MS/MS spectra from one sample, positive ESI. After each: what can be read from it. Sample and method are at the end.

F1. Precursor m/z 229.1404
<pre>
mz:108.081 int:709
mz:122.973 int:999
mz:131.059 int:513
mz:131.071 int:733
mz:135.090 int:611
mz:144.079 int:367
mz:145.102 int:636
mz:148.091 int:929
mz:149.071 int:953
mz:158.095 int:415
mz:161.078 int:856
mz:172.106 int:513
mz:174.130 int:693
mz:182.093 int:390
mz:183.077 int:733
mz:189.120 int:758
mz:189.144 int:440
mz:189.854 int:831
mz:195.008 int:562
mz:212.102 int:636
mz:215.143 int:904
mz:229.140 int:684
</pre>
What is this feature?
Neutral losses: C5H8 to 161.078. Fragments with one fitting formula: 108.081 C7H10N+. tR 11.2 min. CE 15.

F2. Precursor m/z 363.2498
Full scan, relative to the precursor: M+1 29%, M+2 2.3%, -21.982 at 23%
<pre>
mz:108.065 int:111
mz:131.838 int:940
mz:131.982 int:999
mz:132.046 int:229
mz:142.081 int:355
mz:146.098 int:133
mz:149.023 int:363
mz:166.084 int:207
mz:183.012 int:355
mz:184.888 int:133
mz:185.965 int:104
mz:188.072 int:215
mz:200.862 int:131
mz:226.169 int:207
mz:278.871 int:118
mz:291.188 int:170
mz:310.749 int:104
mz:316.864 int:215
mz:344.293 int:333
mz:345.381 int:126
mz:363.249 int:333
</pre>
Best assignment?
Fragments with one fitting formula: 146.098 C10H12N+, 108.065 C3H10NO3+. tR 9.2 min. CE 15.

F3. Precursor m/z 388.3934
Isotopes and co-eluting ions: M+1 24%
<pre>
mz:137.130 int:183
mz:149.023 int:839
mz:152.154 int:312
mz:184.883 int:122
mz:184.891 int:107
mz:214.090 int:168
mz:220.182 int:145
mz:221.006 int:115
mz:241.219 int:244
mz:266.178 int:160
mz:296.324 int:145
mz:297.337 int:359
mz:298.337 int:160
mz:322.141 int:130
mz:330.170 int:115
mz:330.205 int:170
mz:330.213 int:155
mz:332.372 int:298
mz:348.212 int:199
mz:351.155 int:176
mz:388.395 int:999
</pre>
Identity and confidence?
Best ion formula, uncertain: C27H50N+. A better scan would help confirm this. Some main peaks are unassigned, so the spectrum may be mixed. tR 8.9 min. CE 15.

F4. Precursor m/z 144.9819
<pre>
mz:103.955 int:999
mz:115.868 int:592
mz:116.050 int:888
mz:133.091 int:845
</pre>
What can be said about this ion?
Best ion formula, uncertain: C5H2N2NaS+. A better scan would help confirm this. Some main peaks are unassigned, so the spectrum may be mixed. The spectrum may be mixed. tR 11.4 min. CE 15.

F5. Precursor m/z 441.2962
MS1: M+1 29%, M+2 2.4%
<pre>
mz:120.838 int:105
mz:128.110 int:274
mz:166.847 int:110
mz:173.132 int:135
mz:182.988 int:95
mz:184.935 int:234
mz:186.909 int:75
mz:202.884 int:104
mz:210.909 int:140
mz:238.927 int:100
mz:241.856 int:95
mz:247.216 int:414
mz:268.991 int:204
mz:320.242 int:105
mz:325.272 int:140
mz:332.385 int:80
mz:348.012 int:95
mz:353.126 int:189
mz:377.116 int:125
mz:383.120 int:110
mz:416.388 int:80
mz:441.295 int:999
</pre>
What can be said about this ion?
Best ion formula, uncertain: C26H42NaO4+. This ion alone may not settle the call. Some main peaks are unassigned, so the spectrum may be mixed. tR 11.2 min. CE 15.

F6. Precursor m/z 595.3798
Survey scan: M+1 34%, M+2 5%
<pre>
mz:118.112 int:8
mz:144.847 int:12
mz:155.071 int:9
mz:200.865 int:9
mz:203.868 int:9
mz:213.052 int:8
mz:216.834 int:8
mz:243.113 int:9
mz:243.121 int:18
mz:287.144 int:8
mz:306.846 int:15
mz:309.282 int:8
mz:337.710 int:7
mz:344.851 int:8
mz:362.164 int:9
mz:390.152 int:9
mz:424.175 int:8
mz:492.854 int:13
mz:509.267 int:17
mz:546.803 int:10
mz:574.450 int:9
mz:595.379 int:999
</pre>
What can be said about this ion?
Best ion formula, uncertain: C31H56NaO9+. This ion alone may not settle the call. tR 9.1 min. CE 15.

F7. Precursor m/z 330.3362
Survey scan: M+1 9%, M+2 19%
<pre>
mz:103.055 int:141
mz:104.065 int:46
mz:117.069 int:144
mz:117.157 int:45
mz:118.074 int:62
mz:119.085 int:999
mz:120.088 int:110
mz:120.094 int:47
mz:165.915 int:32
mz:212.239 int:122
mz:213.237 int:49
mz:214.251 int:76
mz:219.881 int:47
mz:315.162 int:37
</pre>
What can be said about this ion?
Best ion formula, uncertain: C20H44NO2+. A better scan would help confirm this. tR 8.2 min. CE 15.

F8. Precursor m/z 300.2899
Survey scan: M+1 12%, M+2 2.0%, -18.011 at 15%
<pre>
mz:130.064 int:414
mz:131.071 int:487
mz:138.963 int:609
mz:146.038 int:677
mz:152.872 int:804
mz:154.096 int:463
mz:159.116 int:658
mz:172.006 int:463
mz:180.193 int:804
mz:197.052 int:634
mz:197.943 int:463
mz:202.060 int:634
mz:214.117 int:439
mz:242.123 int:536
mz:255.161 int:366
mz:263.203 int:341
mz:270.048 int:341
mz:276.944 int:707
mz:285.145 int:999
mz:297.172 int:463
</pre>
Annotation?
Best ion formula, uncertain: C18H38NO2+. A better scan would help confirm this. Some main peaks are unassigned, so the spectrum may be mixed. tR 8.1 min. CE 15.

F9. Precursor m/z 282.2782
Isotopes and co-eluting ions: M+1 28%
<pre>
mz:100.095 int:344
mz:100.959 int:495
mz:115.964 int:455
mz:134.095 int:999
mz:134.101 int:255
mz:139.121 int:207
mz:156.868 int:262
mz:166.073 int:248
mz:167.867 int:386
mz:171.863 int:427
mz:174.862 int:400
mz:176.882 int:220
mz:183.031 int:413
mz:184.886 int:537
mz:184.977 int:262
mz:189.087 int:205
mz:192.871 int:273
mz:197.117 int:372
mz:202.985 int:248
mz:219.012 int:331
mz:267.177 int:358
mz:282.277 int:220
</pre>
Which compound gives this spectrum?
Best ion formula, uncertain: C18H36NO+. A better scan would help confirm this. Some main peaks are unassigned, so the spectrum may be mixed. tR 8.0 min. CE 15.

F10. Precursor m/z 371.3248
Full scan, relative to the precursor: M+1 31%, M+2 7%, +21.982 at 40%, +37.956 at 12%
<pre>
mz:255.231 int:561 = C16H31O2+
mz:256.236 int:65
mz:268.264 int:999 = C17H34NO+
mz:269.265 int:173
</pre>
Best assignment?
Best ion formula, uncertain: C21H43N2O3+. tR 8.0 min. CE 15.

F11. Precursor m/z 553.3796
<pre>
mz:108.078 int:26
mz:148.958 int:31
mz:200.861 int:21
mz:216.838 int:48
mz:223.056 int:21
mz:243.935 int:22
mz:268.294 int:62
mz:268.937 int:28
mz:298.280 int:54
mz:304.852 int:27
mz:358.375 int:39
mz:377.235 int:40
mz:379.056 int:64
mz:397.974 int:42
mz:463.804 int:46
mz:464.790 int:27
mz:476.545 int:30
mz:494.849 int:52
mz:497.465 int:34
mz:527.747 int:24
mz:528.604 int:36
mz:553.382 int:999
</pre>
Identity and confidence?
Reads as multiply charged ion. This ion alone may not settle the call. The spectrum may be mixed. tR 10.9 min. CE 15.

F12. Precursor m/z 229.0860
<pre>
mz:107.057 int:185
mz:108.022 int:243
mz:129.071 int:235 = C10H9+
mz:151.038 int:999 = C8H7O3+ (C6H6 lost)
mz:160.074 int:126
mz:200.069 int:294
mz:202.065 int:168
</pre>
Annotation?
[M+H]+ of C14H12O3; best candidate, uncertain: oxybenzone, COc1ccc(C(=O)c2ccccc2)c(O)c1. The spectrum may be mixed. tR 8.2 min. CE 15.
Candidates for C14H12O3 [M+H]+, with the chance of each: oxybenzone, COc1ccc(C(=O)c2ccccc2)c(O)c1, p=0.53; something else, p=0.47

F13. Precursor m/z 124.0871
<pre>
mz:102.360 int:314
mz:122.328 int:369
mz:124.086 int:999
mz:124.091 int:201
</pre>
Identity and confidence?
The ion is C6H10N3+. A better scan would help confirm this. The spectrum may be mixed. tR 8.8 min. CE 15.

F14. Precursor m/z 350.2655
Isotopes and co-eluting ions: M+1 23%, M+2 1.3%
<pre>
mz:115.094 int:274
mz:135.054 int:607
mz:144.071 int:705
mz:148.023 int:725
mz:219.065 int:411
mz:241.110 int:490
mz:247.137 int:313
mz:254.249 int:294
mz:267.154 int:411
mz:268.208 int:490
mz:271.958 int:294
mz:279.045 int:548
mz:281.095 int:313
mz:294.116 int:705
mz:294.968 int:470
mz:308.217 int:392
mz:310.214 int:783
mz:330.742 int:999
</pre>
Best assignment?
Best ion formula, uncertain: C19H37NNaO3+. This ion alone may not settle the call. Some main peaks are unassigned, so the spectrum may be mixed. tR 9.2 min. CE 15.

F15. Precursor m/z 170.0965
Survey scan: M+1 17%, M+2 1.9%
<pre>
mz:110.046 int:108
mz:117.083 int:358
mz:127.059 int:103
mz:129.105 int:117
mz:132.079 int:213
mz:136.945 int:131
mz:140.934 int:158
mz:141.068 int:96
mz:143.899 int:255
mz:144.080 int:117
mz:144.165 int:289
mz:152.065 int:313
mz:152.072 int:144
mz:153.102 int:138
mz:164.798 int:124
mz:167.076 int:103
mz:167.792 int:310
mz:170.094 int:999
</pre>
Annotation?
The ion is C12H12N+. A better scan would help confirm this. Some main peaks are unassigned, so the spectrum may be mixed. tR 10.6 min. CE 15.

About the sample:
Mass spectrometer: Waters SYNAPT G2-S
